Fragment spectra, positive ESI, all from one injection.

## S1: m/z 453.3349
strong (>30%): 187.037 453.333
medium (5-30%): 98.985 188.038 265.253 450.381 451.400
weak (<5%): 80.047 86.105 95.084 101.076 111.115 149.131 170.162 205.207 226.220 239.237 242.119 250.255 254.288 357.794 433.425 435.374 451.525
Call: Ion formula C30H45O3+; adduct and structure open. A better scan would help confirm this. RT 9.3 min.

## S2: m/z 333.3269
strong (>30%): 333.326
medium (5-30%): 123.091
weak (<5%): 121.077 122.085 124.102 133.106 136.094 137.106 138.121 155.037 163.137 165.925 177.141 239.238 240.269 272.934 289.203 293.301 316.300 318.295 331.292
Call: Ion formula probably C22H41N2+. RT 9.3 min.

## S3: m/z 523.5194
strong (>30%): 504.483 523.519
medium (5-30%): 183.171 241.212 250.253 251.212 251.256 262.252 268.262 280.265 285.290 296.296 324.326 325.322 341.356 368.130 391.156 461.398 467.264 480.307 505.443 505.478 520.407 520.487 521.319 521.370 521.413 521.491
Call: Ion formula probably C33H67N2O2+. A better scan would help confirm this. RT 9.2 min.

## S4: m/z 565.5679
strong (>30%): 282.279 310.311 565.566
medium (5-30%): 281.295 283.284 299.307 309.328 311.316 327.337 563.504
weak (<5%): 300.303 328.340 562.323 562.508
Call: Ion formula C36H73N2O2+; adduct and structure open. A better scan would help confirm this. RT 9.2 min.

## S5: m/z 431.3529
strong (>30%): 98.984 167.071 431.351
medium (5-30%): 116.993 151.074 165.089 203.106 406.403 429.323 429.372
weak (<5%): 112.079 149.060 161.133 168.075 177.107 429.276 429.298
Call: Ion formula probably C28H47O3+. A better scan would help confirm this. Some main peaks are unassigned, so the spectrum may be mixed. RT 9.3 min.

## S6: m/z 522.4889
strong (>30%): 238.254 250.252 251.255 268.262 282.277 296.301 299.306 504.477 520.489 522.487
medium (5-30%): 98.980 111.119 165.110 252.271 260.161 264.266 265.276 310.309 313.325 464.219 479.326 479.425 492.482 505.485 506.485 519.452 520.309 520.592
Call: Likely the lipid Cer 33:2;O2 (C33H63NO3, [M+H]+). (p = 0.74). RT 9.3 min.
Peak formulas, by exact mass: 522.487 C33H64NO3+ (precursor); 504.477 C33H62NO2+ loss of H2O; 310.309 C20H40NO+; 282.277 C18H36NO+; 268.262 C17H34NO+; 250.252 C17H32N+

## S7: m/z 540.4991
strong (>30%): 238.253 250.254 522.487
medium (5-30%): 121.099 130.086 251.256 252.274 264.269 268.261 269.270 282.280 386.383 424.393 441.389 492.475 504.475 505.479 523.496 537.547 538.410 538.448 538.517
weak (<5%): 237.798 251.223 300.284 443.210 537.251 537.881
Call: Ion formula C33H66NO4+; adduct and structure open. A better scan would help confirm this. RT 9.3 min.

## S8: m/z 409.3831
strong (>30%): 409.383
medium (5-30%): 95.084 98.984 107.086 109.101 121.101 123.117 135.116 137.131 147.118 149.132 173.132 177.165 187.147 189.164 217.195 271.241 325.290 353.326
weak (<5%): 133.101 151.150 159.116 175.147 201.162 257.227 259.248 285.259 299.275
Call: Ion formula C30H49+; adduct and structure open. A better scan would help confirm this. RT 9.2 min.

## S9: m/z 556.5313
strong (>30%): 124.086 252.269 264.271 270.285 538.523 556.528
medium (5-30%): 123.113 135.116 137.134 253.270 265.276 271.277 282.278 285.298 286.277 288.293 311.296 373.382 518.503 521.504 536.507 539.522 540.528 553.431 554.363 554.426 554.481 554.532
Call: Ion formula probably C34H70NO4+. RT 9.3 min.

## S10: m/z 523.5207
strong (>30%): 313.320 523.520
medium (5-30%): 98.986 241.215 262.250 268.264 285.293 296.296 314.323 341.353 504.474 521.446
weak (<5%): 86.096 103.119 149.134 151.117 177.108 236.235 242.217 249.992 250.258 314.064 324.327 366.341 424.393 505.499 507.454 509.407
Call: Ion formula probably C33H67N2O2+. A better scan would help confirm this. RT 9.2 min.

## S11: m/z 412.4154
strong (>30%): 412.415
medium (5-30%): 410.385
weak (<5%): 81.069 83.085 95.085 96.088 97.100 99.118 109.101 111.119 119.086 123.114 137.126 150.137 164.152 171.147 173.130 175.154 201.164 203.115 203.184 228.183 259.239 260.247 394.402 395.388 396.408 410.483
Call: Ion formula probably C26H54NO2+. RT 9.3 min.

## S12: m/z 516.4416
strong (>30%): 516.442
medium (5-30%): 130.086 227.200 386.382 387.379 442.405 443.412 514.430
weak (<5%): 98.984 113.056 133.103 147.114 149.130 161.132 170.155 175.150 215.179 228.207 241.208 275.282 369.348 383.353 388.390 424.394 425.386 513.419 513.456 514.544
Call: Ion formula probably C33H58NO3+. RT 9.2 min.

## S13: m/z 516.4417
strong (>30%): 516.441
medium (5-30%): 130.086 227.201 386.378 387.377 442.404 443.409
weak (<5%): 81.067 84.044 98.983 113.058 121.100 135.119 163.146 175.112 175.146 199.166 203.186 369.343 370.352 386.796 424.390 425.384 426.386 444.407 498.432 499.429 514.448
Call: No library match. Formula: undetermined. By mass alone: 130.086 C6H12NO2+, 121.100 C9H13+, 84.044 C4H6NO+. RT 9.2 min.

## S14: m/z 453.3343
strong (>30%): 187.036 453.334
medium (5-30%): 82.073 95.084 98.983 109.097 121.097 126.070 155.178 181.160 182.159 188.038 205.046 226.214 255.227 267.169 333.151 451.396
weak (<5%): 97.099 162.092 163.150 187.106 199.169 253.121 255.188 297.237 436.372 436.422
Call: Ion formula probably C28H46NaO3+. (p = 0.55). RT 9.3 min.
Peak formulas, by exact mass: 453.334 C28H46NaO3+ (precursor); 199.169 C12H23O2+; 187.036 C9H8NaO3+; 155.178 C11H23+

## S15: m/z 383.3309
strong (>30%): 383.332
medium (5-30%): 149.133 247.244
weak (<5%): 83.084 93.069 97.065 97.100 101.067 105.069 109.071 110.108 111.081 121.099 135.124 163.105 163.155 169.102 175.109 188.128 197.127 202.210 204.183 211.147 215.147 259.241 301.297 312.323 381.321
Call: Ion formula probably C27H43O+. A better scan would help confirm this. RT 9.3 min.

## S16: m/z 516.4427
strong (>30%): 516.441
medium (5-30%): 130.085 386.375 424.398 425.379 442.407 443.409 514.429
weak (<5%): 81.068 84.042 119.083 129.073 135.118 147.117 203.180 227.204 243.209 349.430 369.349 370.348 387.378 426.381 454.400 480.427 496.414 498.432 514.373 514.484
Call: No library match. Formula: undetermined. Precursor loses C3H9NO2 to 425.379. By mass alone: 147.117 C11H15+. RT 9.3 min.

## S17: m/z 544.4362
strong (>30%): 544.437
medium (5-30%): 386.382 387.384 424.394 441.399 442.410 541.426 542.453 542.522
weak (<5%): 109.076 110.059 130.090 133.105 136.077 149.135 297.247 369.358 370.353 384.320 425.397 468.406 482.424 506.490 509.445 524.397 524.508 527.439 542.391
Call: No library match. Formula: undetermined. By mass alone: 109.076 C6H9N2+. RT 9.2 min.

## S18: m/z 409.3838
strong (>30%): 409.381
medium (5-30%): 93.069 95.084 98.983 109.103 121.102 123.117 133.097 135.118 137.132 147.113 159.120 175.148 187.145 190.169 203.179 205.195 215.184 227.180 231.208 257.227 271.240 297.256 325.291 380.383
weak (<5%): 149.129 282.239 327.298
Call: Ion formula C30H49+; adduct and structure open. A better scan would help confirm this. RT 9.2 min.

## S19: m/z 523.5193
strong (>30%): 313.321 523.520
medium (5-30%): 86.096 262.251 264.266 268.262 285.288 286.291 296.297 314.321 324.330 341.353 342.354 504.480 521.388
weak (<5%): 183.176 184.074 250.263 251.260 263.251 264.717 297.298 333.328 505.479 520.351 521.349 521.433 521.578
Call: Ion formula probably C33H67N2O2+. Class: Fatty Acyls. (p = 0.57). RT 9.2 min.
Peak formulas, by exact mass: 523.520 C33H67N2O2+ (precursor); 341.353 C21H45N2O+; 313.321 C19H41N2O+; 285.288 C17H37N2O+; 268.262 C17H34NO+; 262.251 C18H32N+; 86.096 C5H12N+
Candidates for C33H66N2O2 [M+H]+, with the chance of each: N-[(hexadecanoylamino)methyl]hexadecanamide, CCCCCCCCCCCCCCCC(=O)NCNC(=O)CCCCCCCCCCCCCCC 19%; N-[(2R)-1-(tetradecanoylamino)propan-2-yl]hexadecanamide, CCCCCCCCCCCCCCCC(=O)NC(C)CNC(=O)CCCCCCCCCCCCC 6%; N-[(2R)-2-(tetradecanoylamino)propyl]hexadecanamide, CCCCCCCCCCCCCCCC(=O)NCC(C)NC(=O)CCCCCCCCCCCCC 6%; N-[5-(tetradecanoylamino)pentyl]tetradecanamide, CCCCCCCCCCCCCC(=O)NCCCCCNC(=O)CCCCCCCCCCCCC 5%; something else 64%

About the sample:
Sample origin: Homo sapiens
Acquired on: maXis
Study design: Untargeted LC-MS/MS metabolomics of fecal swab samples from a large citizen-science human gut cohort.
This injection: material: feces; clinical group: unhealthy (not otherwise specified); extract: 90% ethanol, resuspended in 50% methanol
Dataset: AmericanGut3K dataset
Tags: Fecal
